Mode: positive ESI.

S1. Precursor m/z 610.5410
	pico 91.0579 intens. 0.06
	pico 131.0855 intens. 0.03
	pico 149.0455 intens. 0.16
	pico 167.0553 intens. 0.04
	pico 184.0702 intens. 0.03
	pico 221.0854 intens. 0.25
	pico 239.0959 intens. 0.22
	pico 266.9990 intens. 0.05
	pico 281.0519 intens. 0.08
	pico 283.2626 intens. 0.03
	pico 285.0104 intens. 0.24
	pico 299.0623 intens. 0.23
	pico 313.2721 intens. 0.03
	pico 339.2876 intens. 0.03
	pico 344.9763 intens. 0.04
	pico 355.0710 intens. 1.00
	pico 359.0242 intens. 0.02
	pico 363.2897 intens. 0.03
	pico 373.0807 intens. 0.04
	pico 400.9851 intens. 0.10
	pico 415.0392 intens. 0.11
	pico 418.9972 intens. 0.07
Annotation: Reads as siloxane background ion. Confidence 0.95. Elutes at 1364 s.

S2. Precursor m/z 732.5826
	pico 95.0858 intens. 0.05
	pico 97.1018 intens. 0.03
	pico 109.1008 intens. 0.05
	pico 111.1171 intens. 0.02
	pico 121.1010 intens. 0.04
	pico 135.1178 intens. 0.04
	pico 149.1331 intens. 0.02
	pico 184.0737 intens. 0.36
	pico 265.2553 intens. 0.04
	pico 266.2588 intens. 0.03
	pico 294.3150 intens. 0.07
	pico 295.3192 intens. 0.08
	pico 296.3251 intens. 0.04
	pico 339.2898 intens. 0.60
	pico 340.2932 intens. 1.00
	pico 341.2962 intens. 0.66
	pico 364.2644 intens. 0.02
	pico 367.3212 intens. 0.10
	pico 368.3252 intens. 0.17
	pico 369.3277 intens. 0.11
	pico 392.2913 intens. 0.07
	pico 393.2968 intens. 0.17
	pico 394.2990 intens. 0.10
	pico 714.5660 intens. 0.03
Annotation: Ion formula probably C41H81NO7P+. The selected precursor is its M+2 isotope peak. Elutes at 1396 s.

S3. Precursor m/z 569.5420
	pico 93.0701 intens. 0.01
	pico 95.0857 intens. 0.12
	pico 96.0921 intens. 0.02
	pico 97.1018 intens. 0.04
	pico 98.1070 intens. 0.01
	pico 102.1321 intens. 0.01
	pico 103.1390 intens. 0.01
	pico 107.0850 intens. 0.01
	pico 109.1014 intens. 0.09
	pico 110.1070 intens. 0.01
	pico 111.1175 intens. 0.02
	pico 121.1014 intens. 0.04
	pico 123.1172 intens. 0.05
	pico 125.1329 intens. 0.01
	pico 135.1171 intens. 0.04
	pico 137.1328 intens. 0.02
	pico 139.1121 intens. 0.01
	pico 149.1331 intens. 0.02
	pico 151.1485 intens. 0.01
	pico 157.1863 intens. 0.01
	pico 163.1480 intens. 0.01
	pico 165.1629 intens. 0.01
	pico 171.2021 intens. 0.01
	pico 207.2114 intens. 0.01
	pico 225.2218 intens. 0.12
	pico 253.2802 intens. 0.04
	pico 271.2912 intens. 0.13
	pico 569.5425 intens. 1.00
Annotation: Small ions: 163.1480 C12H19+, 151.1485 C11H19+, 149.1331 C11H17+, 139.1121 C9H15O+, 137.1328 C10H17+, 135.1171 C10H15+, 125.1329 C9H17+, 123.1172 C9H15+, 121.1014 C9H13+, 111.1175 C8H15+, 109.1014 C8H13+, 97.1018 C7H13+, 95.0857 C7H11+, 93.0701 C7H9+. Elutes at 1383 s.

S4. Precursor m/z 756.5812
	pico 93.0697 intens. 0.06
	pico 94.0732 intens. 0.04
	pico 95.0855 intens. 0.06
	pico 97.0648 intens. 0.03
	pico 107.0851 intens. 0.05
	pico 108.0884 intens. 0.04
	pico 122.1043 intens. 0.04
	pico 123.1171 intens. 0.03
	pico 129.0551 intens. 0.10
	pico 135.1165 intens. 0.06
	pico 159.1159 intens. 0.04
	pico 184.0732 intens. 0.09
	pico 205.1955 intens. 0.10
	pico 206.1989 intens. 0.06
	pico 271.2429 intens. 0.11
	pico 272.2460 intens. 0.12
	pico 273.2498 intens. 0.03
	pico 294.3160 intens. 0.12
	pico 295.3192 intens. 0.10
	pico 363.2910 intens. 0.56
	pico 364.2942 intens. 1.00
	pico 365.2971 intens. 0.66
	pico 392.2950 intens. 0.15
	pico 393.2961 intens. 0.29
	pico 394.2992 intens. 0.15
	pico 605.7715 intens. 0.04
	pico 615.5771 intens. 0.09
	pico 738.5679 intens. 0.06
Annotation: Small ions: 135.1165 C10H15+, 129.0551 C6H9O3+, 95.0855 C7H11+, 93.0697 C7H9+. Elutes at 1389 s.

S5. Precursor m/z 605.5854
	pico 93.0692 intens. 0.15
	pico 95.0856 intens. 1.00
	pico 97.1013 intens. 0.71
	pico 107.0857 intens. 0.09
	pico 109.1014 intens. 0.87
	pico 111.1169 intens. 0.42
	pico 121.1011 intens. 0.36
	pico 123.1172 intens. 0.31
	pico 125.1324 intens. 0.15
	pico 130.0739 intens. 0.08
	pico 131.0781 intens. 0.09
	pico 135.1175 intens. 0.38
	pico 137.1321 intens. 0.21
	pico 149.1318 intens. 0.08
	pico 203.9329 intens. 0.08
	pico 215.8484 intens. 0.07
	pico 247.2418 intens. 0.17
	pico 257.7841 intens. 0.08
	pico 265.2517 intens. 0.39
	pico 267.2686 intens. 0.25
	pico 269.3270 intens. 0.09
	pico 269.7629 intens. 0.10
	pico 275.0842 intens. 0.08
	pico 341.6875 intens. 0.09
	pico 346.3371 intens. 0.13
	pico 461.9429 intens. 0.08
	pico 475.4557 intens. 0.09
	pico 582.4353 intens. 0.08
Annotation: Candidate ion formulas, none certain: C40H77O3+ (67% of fragment height). Small ions: 135.1175 C10H15+, 125.1324 C9H17+, 123.1172 C9H15+, 121.1011 C9H13+, 111.1169 C8H15+, 109.1014 C8H13+, 107.0857 C8H11+, 97.1013 C7H13+, 95.0856 C7H11+. Elutes at 1390 s.

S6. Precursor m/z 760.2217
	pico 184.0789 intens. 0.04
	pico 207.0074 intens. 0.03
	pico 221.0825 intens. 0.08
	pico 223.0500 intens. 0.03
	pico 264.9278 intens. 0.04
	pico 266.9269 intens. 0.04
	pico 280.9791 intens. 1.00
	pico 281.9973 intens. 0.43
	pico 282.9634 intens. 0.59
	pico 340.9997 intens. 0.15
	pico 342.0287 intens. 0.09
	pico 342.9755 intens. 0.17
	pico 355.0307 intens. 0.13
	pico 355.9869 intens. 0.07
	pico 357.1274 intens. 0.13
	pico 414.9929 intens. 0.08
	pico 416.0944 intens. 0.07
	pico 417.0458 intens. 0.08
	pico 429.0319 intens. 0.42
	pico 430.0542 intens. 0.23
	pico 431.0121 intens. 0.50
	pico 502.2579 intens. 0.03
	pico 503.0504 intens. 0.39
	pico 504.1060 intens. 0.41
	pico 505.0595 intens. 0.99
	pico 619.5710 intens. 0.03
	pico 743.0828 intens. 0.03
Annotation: Reads as siloxane background ion. A better scan would help confirm this. Confidence 0.93. Elutes at 1378 s.

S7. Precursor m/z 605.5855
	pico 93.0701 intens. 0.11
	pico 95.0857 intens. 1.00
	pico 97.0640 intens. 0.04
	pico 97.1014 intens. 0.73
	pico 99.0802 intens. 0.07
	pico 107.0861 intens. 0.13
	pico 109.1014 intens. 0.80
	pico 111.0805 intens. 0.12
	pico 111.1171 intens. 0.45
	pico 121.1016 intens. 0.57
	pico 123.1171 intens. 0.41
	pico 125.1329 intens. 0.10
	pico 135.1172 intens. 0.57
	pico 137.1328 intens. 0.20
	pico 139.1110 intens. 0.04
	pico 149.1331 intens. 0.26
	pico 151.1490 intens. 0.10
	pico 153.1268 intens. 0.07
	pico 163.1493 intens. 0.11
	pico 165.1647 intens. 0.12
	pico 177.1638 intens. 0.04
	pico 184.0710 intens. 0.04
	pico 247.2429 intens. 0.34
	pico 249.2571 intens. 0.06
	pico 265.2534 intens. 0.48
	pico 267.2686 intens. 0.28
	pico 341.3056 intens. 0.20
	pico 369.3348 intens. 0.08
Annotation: Reads as inorganic or metal-containing ion. A better scan would help confirm this. Confidence 0.78. Elutes at 1375 s.

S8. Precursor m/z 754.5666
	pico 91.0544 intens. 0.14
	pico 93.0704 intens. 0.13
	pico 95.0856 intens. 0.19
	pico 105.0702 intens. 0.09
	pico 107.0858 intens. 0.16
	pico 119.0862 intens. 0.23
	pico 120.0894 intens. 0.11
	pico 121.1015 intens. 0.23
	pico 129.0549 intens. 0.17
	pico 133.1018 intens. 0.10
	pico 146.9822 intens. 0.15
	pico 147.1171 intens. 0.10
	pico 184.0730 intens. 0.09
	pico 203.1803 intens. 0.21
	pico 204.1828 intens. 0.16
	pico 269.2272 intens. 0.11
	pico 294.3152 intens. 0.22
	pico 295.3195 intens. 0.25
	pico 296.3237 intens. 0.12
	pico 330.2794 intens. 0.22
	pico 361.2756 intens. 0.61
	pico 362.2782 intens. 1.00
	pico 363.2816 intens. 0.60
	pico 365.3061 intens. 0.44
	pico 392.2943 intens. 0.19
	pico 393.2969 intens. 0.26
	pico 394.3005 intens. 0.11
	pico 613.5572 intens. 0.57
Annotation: Small ions: 147.1171 C11H15+, 133.1018 C10H13+, 129.0549 C6H9O3+, 121.1015 C9H13+, 119.0862 C9H11+, 107.0858 C8H11+, 105.0702 C8H9+, 95.0856 C7H11+, 93.0704 C7H9+, 91.0544 C7H7+. Elutes at 1342 s.

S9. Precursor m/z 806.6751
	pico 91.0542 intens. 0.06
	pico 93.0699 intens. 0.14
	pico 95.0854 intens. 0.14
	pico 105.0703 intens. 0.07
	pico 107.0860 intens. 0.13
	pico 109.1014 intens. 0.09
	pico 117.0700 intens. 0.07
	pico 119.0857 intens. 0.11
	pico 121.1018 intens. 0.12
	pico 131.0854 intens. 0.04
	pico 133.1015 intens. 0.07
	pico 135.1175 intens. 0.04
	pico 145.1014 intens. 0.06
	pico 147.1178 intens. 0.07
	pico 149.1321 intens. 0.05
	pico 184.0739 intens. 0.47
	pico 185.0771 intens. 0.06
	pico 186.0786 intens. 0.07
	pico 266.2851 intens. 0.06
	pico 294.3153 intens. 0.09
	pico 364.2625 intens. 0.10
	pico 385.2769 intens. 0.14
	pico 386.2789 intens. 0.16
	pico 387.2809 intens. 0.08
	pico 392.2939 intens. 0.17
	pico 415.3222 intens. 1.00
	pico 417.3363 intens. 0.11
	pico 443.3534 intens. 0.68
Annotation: Small ions: 147.1178 C11H15+, 145.1014 C11H13+, 133.1015 C10H13+, 121.1018 C9H13+, 119.0857 C9H11+, 117.0700 C9H9+, 109.1014 C8H13+, 107.0860 C8H11+, 105.0703 C8H9+, 95.0854 C7H11+, 93.0699 C7H9+, 91.0542 C7H7+. Elutes at 1388 s.

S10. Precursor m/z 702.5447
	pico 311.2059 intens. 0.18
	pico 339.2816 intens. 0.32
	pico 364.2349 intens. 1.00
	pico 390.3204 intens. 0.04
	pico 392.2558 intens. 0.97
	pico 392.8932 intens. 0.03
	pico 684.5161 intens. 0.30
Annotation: Ion formula probably C39H77NO7P+. A better scan would help confirm this. Elutes at 1345 s.

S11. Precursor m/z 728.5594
	pico 337.2337 intens. 0.30
	pico 339.2292 intens. 0.04
	pico 364.2254 intens. 0.30 [C17H35NO5P+]
	pico 365.2561 intens. 0.10
	pico 390.2280 intens. 0.17
	pico 392.2499 intens. 1.00
	pico 710.5156 intens. 0.20
Annotation: A weak lead: PE O-36:3, C41H78NO7P, [M+H]+. A better scan would help confirm this. Confidence 0.67. Elutes at 1350 s.

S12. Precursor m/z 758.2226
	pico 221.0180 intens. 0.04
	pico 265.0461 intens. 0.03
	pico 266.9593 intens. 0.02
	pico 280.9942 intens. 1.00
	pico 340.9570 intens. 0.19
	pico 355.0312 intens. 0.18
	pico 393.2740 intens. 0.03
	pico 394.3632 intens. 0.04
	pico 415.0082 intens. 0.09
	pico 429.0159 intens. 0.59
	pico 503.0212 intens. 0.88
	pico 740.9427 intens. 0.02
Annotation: Reads as siloxane background ion. A better scan would help confirm this. Confidence 0.93. Elutes at 1386 s.

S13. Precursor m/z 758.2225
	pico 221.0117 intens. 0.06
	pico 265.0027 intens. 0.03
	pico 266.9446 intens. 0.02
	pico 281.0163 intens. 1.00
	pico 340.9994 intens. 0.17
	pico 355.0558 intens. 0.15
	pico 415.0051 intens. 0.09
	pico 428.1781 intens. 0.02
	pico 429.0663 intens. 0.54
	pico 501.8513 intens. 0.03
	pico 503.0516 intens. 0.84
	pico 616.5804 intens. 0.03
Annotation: Reads as siloxane background ion. A better scan would help confirm this. Confidence 0.93. Elutes at 1377 s.

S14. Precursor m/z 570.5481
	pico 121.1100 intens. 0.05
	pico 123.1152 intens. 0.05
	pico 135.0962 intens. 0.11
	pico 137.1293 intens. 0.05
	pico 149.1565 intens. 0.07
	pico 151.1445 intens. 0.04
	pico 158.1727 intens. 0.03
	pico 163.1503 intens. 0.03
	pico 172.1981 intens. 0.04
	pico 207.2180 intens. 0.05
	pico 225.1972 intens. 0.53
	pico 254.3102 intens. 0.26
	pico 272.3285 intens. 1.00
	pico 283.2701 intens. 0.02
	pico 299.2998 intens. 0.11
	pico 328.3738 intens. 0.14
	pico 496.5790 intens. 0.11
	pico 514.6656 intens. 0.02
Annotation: Ion formula probably C35H72NO4+. A better scan would help confirm this. Some main peaks are unassigned, so the spectrum may be mixed. Elutes at 1375 s.

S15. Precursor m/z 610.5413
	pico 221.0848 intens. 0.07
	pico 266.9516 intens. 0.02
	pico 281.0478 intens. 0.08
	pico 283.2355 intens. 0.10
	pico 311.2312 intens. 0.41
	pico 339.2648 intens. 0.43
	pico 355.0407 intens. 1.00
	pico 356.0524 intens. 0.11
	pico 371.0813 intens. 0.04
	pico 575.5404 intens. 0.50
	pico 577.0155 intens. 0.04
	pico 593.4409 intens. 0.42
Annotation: Ion formula probably C37H72NO5+. A better scan would help confirm this. Some main peaks are unassigned, so the spectrum may be mixed. Elutes at 1354 s.

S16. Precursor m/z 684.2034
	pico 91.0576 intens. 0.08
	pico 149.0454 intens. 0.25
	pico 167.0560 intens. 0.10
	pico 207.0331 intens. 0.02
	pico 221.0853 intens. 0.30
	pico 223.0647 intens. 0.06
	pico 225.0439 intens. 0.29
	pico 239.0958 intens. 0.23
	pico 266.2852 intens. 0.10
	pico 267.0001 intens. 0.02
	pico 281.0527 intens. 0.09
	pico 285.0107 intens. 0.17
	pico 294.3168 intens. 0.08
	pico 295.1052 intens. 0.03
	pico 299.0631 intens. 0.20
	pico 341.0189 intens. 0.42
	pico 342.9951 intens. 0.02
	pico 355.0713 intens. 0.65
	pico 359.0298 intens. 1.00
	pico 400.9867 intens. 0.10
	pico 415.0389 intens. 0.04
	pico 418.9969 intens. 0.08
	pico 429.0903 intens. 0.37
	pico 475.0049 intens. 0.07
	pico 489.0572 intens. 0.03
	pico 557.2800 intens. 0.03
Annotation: Reads as siloxane background ion. Confidence 0.95. Elutes at 1343 s.

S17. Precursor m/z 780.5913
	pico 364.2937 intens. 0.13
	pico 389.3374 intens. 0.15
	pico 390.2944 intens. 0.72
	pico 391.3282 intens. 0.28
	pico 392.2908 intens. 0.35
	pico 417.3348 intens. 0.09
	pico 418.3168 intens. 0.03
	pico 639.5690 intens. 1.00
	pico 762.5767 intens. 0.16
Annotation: Ion formula C45H83NO7P+; adduct and structure open. Elutes at 1373 s.

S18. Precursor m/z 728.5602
	pico 337.3174 intens. 0.03
	pico 339.2952 intens. 0.26
	pico 364.2553 intens. 0.46
	pico 365.3177 intens. 0.15 [C20H46O3P+]
	pico 390.2773 intens. 1.00 [C20H41NO4P+]
	pico 392.3109 intens. 0.09
	pico 710.5775 intens. 0.19
Annotation: Likely formula C41H78NO7P ([M+H]+, ion C41H79NO7P+). A better scan would help confirm this. Confidence 0.75. Elutes at 1341 s.

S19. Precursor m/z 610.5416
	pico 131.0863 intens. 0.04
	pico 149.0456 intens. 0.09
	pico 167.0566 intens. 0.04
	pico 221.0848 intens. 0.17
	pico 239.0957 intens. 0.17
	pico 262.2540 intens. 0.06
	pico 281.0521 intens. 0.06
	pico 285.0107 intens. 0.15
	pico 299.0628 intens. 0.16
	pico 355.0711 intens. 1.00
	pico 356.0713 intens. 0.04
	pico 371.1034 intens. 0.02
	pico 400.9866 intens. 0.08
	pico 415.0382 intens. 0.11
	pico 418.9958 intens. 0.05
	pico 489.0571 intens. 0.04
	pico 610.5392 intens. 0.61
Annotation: Reads as siloxane background ion. Confidence 0.95. Elutes at 1373 s.

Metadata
Organism or sample type: Homo sapiens
Acquired on: LTQ Orbitrap Velos
This injection: material: cells; strain: HEK293T-ACE2; treatment: mock infection
Study: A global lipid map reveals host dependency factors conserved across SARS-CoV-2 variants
